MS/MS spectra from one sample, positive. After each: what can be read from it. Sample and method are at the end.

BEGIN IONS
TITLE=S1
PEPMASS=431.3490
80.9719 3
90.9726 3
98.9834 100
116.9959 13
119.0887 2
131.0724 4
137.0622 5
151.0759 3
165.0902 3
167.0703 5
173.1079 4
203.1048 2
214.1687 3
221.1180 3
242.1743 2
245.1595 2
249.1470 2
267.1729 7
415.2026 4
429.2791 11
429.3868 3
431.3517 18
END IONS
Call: Best ion formula, uncertain: C28H47O3+. A better scan would help confirm this. Some main peaks are unassigned, so the spectrum may be mixed. RT = 9.1 min

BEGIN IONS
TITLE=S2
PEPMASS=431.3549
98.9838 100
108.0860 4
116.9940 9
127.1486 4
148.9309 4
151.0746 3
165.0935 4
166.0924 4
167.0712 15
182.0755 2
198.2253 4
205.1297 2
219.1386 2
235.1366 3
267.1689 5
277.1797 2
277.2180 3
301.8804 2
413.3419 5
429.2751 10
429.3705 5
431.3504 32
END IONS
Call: Best ion formula, uncertain: C28H47O3+. A better scan would help confirm this. Some main peaks are unassigned, so the spectrum may be mixed. RT = 9.2 min

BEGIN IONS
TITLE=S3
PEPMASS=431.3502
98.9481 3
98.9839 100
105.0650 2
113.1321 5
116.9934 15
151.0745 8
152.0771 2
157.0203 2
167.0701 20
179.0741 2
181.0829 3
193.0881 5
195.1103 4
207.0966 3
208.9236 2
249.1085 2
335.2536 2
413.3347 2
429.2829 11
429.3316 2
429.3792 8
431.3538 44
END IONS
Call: Best ion formula, uncertain: C28H47O3+. A better scan would help confirm this. Some main peaks are unassigned, so the spectrum may be mixed. RT = 9.2 min

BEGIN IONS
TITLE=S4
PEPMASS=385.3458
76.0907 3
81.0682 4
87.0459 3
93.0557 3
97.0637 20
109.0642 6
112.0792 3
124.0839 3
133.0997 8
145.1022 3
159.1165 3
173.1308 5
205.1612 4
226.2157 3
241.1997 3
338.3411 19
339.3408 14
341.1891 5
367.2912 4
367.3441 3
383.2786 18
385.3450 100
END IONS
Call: Best ion formula, uncertain: C27H45O+. RT = 9.4 min

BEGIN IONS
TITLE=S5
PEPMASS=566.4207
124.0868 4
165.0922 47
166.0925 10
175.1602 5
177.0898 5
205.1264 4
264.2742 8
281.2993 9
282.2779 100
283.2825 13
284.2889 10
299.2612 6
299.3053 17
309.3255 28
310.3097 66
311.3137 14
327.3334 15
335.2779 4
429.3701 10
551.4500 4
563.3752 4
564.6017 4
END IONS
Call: Best ion formula, uncertain: C36H56NO4+. A better scan would help confirm this. RT = 9.4 min

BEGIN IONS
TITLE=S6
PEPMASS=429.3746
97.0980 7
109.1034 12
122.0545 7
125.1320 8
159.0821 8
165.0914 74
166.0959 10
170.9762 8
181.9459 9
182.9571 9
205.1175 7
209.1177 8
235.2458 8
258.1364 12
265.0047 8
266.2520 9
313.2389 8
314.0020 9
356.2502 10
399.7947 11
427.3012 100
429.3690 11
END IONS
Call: Ion formula C29H49O2+; adduct and structure open. A better scan would help confirm this. RT = 9.4 min

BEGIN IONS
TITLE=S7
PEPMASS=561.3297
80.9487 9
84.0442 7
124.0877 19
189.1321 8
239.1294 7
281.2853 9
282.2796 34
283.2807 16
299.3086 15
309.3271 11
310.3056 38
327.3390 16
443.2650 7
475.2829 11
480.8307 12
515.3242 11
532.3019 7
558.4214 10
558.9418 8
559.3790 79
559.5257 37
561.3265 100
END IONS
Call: Mass differences fit CH2O2 to 515.3242. By mass alone: 84.0442 C4H6NO+. No formula scored well. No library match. RT = 9.5 min

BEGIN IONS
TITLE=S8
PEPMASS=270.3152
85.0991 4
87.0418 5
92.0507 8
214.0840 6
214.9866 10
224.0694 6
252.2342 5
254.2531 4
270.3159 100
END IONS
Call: Best ion formula, uncertain: C18H40N+. RT = 9.6 min

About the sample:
Species: Homo sapiens
Instrument: maXis
Preparation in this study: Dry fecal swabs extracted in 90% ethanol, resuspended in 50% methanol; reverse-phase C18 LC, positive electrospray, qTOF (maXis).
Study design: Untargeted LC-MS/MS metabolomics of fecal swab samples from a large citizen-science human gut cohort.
Material: feces
Clinical group: unhealthy (not otherwise specified)
Extract: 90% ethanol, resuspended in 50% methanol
Title: AmericanGut3K dataset
Keywords: Fecal
